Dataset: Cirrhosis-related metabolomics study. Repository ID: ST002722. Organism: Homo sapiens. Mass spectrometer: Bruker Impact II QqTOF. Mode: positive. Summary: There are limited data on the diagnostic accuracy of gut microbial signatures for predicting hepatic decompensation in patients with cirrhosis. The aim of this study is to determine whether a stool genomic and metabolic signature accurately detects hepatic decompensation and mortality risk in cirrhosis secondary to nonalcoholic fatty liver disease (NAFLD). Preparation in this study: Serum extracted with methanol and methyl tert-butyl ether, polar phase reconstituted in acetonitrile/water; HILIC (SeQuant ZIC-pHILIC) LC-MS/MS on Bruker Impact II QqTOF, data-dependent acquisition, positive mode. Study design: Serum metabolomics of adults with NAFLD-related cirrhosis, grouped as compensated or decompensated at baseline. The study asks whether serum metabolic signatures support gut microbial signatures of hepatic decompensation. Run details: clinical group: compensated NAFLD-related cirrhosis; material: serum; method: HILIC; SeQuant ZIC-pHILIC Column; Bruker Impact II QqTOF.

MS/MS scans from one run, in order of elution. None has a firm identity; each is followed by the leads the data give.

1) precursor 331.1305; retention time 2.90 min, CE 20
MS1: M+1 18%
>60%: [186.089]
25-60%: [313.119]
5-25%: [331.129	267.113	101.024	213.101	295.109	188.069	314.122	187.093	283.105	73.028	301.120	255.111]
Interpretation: Tentative composition C17H19N2O5+. (p = 0.69).
Annotated peaks: 331.129 precursor; 313.119 C17H17N2O4+; 301.120 C16H17N2O4+; 295.109 C17H15N2O3+; 283.105 C16H15N2O3+; 267.113 C16H15N2O2+; 255.111 C15H15N2O2+; 213.101 C13H13N2O+; 188.069 C11H10NO2+; 186.089 C12H12NO+; 101.024 C4H5O3+; 73.028 C3H5O2+

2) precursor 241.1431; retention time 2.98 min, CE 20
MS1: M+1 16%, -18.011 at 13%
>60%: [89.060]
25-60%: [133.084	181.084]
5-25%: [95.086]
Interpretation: Tentative composition C13H21O4+. This scan alone may not settle the call. (p = 0.81).
Annotated peaks: 181.084 C10H13O3+; 133.084 C6H13O3+; 95.086 C7H11+; 89.060 C4H9O2+

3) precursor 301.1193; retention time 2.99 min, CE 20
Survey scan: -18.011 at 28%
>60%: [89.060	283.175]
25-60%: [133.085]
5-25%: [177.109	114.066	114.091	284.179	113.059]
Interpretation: Tentative composition C16H17N2O4+. This scan alone may not settle the call.

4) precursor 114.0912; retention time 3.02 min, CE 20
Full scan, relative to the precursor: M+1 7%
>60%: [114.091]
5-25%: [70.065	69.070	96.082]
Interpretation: C6H12NO+; most likely C6H11NO as [M+H]+. No structure assigned. (p = 0.72).
Annotated peaks: 114.091 precursor; 96.082 C6H10N+; 70.065 C4H8N+; 69.070 C5H9+
Structure candidates for C6H11NO [M+H]+, most likely first: 2,4,5-trimethyl-2,5-dihydro-1,3-oxazole, CC1=NC(C)OC1C 31%; Caprolactam, OC1=NCCCCC1 6%; 5-methyl-1-oxa-5-azaspiro[3.3]heptane, CN1CCC12CCO2 6%; something else 57%

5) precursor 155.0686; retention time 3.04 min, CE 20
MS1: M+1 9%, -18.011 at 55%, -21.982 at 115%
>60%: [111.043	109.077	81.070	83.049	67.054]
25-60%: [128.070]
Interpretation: Tentative composition C8H11O3+. This scan alone may not settle the call. (p = 0.86).
Annotated peaks: 111.043 C6H7O2+; 83.049 C5H7O+; 81.070 C6H9+; 67.054 C5H7+

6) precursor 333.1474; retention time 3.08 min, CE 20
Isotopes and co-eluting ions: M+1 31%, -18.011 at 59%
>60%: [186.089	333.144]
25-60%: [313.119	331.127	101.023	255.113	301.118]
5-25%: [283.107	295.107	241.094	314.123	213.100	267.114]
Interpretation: C17H21N2O5+; most likely C17H20N2O5 as [M+H]+. No structure assigned. This scan alone may not settle the call. (p = 0.89).
Annotated peaks: 333.144 precursor; 301.118 C16H17N2O4+; 283.107 C16H15N2O3+; 267.114 C16H15N2O2+; 255.113 C15H15N2O2+; 213.100 C13H13N2O+; 186.089 C12H12NO+; 101.023 C4H5O3+

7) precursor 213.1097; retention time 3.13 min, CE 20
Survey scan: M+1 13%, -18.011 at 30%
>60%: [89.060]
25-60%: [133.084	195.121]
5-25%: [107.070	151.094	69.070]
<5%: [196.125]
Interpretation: Tentative composition C11H17O4+. Possibly formed in the source. (p = 0.90).
Annotated peaks: 133.084 C6H13O3+; 107.070 C4H11O3+; 89.060 C4H9O2+; 69.070 C5H9+

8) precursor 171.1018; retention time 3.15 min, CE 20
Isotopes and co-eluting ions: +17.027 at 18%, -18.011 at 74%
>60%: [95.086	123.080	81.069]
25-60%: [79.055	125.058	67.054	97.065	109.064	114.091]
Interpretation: C9H15O3+; most likely C9H14O3 as [M+H]+. No structure assigned. (p = 0.84).
Annotated peaks: 125.058 C7H9O2+; 123.080 C8H11O+; 109.064 C7H9O+; 97.065 C6H9O+; 95.086 C7H11+; 81.069 C6H9+; 79.055 C6H7+; 67.054 C5H7+

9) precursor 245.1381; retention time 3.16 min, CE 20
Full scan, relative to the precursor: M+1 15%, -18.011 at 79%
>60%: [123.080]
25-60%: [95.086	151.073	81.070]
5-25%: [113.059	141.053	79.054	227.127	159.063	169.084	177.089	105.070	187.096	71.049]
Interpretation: C12H21O5+; most likely C12H20O5 as [M+H]+. No structure assigned. (p = 0.70).
Annotated peaks: 227.127 C12H19O4+; 187.096 C9H15O4+; 177.089 C11H13O2+; 169.084 C9H13O3+; 159.063 C7H11O4+; 151.073 C9H11O2+; 141.053 C7H9O3+; 123.080 C8H11O+; 113.059 C6H9O2+; 105.070 C8H9+; 95.086 C7H11+; 81.070 C6H9+; 79.054 C6H7+; 71.049 C4H7O+

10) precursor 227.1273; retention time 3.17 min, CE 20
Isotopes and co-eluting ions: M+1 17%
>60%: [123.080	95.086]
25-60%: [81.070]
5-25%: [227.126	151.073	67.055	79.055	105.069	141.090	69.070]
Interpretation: C12H19O4+; most likely C12H18O4 as [M+H]+. No structure assigned. (p = 0.85).
Annotated peaks: 227.126 precursor; 141.090 C8H13O2+; 123.080 C8H11O+; 105.069 C8H9+; 95.086 C7H11+; 81.070 C6H9+; 79.055 C6H7+; 69.070 C5H9+; 67.055 C5H7+

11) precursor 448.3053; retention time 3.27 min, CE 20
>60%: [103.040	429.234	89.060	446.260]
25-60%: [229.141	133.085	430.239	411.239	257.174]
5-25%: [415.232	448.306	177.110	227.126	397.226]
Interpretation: Tentative composition C26H42NO5+. This ion alone may not settle the call. (p = 0.86).
Annotated peaks: 448.306 precursor; 257.174 C14H25O4+; 229.141 C12H21O4+; 227.126 C12H19O4+; 103.040 C4H7O3+

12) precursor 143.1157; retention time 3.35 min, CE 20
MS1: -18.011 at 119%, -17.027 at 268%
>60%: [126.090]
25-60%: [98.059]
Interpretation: Ion formula C7H15N2O+; adduct and structure open. (p = 1.00).
Annotated peaks: 126.090 C7H12NO+; 98.059 C5H8NO+

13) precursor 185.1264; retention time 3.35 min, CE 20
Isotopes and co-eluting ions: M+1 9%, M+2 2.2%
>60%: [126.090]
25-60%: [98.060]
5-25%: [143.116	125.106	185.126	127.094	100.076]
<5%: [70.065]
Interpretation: [M+H]+ of C9H16N2O2, probably N-[3-(2-oxopyrrolidin-1-yl)propyl]acetamide, CC(=O)NCCCN1CCCC1=O. Likely class: Pyrrolidines. (p = 0.78).
Annotated peaks: 185.126 precursor; 143.116 C7H15N2O+; 126.090 C7H12NO+ from *CCCN1CCCC1=O; 125.106 C7H13N2+; 100.076 C5H10NO+; 98.060 C5H8NO+; 70.065 C4H8N+ pyrrolinium (proline/pyrrolidine immonium)
Structure candidates for C9H16N2O2 [M+H]+, most likely first: N-[3-(2-oxopyrrolidin-1-yl)propyl]acetamide, CC(=O)NCCCN1CCCC1=O 78%; something else 22%

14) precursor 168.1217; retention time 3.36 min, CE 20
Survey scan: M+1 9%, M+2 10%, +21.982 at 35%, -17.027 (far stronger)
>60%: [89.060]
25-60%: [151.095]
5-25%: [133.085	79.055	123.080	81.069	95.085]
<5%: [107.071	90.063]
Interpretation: [M+NH4]+ of C6H14O4, probably Triethylene glycol, OCCOCCOCCO. Likely class: Organooxygen compounds. This scan alone may not settle the call. (p = 0.73).
Annotated peaks: 151.095 C6H15O4+; 133.085 C6H13O3+; 107.071 C4H11O3+ from *OCCOCCO; 89.060 C4H9O2+ from *CCOCCO; 79.055 C6H7+
Structure candidates for C6H14O4 [M+NH4]+, most likely first: Triethylene glycol, OCCOCCOCCO 73%; something else 27%

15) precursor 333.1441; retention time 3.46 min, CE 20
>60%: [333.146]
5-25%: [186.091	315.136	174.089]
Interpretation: Tentative composition C17H21N2O5+. This scan alone may not settle the call. (p = 0.87).
Annotated peaks: 333.146 precursor; 315.136 C17H19N2O4+; 186.091 C12H12NO+; 174.089 C11H12NO+

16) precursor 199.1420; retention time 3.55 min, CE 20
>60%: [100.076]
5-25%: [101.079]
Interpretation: Ion formula C10H19N2O2+; adduct and structure open. (p = 0.98) The spectrum may be mixed.
Annotated peaks: 100.076 C5H10NO+

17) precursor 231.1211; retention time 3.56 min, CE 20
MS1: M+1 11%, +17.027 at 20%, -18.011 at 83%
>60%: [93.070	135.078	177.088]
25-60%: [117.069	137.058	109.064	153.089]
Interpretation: Tentative composition C11H19O5+. (p = 0.50).
Annotated peaks: 153.089 C9H13O2+; 137.058 C8H9O2+; 117.069 C9H9+; 109.064 C7H9O+; 93.070 C7H9+
Structure candidates for C11H18O5 [M+H]+, most likely first: Necpyrone B, COC1=CC(=O)OC(C(O)CCC(C)O)C1 11%; something else 89%

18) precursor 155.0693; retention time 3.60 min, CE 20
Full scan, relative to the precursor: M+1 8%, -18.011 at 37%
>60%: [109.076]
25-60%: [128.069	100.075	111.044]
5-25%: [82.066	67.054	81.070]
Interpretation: Tentative composition C8H11O3+. Possibly formed in the source. Much of the strong signal is not assigned to this ion.

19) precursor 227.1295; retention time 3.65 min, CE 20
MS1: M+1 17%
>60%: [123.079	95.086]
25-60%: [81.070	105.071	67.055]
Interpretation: C12H19O4+; most likely C12H18O4 as [M+H]+. No structure assigned. This scan alone may not settle the call. (p = 0.78).
Annotated peaks: 123.079 C8H11O+; 105.071 C8H9+; 95.086 C7H11+; 81.070 C6H9+; 67.055 C5H7+

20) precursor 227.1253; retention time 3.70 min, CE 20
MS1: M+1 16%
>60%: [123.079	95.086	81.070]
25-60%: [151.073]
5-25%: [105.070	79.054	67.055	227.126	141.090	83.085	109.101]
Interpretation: Tentative composition C12H19O4+. (p = 0.87).
Annotated peaks: 227.126 precursor; 141.090 C8H13O2+; 123.079 C8H11O+; 109.101 C8H13+; 105.070 C8H9+; 95.086 C7H11+; 83.085 C6H11+; 81.070 C6H9+; 79.054 C6H7+; 67.055 C5H7+

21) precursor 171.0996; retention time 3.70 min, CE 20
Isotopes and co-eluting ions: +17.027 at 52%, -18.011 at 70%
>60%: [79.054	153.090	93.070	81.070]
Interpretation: C9H15O3+; most likely C9H14O3 as [M+H]+. No structure assigned. This scan alone may not settle the call. (p = 0.83).
Annotated peaks: 153.090 C9H13O2+; 93.070 C7H9+; 81.070 C6H9+; 79.054 C6H7+

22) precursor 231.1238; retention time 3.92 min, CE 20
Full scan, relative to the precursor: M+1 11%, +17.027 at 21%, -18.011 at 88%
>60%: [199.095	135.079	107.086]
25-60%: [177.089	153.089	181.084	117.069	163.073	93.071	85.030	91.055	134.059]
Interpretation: Tentative composition C11H19O5+. This ion alone may not settle the call. (p = 0.58).
Annotated peaks: 199.095 C10H15O4+; 181.084 C10H13O3+; 177.089 C11H13O2+; 153.089 C9H13O2+; 135.079 C9H11O+; 117.069 C9H9+; 107.086 C8H11+; 93.071 C7H9+; 91.055 C7H7+; 85.030 C4H5O2+

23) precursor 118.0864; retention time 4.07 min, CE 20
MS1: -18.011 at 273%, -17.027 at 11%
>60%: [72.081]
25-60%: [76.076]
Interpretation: Ion formula C5H12NO2+; adduct and structure open. Likely class: Carboxylic acids and derivatives. (p = 0.98).
Annotated peaks: 76.076 C3H10NO+; 72.081 C4H10N+

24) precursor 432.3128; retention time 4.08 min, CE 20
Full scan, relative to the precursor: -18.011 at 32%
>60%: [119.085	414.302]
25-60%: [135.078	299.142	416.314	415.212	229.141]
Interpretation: Ion formula C26H42NO4+; adduct and structure open. This scan alone may not settle the call. (p = 0.94).
Annotated peaks: 414.302 C26H40NO3+; 229.141 C12H21O4+; 119.085 C9H11+

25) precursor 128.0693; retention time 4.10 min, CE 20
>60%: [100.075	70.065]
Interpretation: Ion formula C6H10NO2+; adduct and structure open. Possibly formed in the source. (p = 0.99).
Annotated peaks: 100.075 C5H10NO+; 70.065 C4H8N+

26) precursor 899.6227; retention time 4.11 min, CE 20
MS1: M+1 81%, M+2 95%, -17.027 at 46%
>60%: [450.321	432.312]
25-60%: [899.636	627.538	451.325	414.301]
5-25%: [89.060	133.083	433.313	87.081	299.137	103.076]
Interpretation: Tentative composition C52H87N2O10+. (p = 0.66).
Annotated peaks: 899.636 precursor; 450.321 C26H44NO5+; 432.312 C26H42NO4+; 414.301 C26H40NO3+; 299.137 C17H19N2O3+; 103.076 C5H11O2+; 87.081 C5H11O+

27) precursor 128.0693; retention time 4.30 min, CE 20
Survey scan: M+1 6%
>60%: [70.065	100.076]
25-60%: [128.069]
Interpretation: Ion formula C6H10NO2+; adduct and structure open. Possibly formed in the source. (p = 0.99).
Annotated peaks: 128.069 precursor; 100.076 C5H10NO+; 70.065 C4H8N+

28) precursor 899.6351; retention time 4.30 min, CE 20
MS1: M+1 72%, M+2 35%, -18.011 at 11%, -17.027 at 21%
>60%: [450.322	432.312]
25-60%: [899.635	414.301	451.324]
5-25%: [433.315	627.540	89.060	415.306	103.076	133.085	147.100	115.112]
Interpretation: Tentative composition C52H87N2O10+. (p = 0.66).
Annotated peaks: 899.635 precursor; 450.322 C26H44NO5+; 432.312 C26H42NO4+; 414.301 C26H40NO3+; 147.100 C7H15O3+; 115.112 C7H15O+; 103.076 C5H11O2+

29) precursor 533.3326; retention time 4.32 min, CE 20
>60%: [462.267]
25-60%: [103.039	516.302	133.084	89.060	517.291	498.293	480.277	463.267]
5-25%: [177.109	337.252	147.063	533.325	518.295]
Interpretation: [M+NH4]+ of C26H45NO7S; a weak lead is Taurocholic acid, CC(CCC(=O)NCCS(=O)(=O)O)C1CCC2C3C(O)CC4CC(O)CCC4(C)C3CC(O)C12C or something close to it. Likely class: Steroids and steroid derivatives. (p = 0.64).
Annotated peaks: 533.325 precursor; 517.291 C25H45N2O7S+; 516.302 C26H46NO7S+; 498.293 C26H44NO6S+; 480.277 C26H42NO5S+; 463.267 C23H43O7S+; 462.267 C26H40NO4S+; 103.039 C4H7O3+
Structure candidates for C26H45NO7S [M+NH4]+, most likely first: Taurocholic acid, CC(CCC(=O)NCCS(=O)(=O)O)C1CCC2C3C(O)CC4CC(O)CCC4(C)C3CC(O)C12C 16%; CC(CCC(=O)NCCS(=O)(=O)O)C1CCC2C3C(O)CC4CC(O)CCC4(C)C3(O)CCC12C 9%; CC(CCC(=O)NCCS(=O)(=O)O)C1CCC2C3CC(O)C4CC(O)CCC4(C)C3CC(O)C12C 5%; something else 70%
